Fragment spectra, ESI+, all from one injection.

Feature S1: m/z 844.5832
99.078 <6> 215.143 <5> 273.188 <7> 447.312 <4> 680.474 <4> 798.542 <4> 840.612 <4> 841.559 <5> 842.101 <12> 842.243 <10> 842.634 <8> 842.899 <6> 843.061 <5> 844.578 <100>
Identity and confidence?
Mass differences fit C2H6O to 798.542. tR 6.5 min.

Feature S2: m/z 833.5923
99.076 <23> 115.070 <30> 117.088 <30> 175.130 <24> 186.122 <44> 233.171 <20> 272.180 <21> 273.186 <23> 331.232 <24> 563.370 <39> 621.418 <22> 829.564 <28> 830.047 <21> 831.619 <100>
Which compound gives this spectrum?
Tentative composition C48H83NO8P+. The selected precursor is its M+1 isotope peak. tR 6.5 min.

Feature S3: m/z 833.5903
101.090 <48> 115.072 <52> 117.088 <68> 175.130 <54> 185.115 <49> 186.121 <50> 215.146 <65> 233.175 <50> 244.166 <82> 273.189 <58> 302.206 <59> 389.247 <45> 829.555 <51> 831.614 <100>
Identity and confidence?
Tentative composition C48H83NO8P+. The selected precursor is its M+1 isotope peak. tR 6.5 min.

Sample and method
Species: Homo sapiens
Acquired on: maXis
Material: skin
Clinical group: healthy
Project: DrugMetabolism
Keywords: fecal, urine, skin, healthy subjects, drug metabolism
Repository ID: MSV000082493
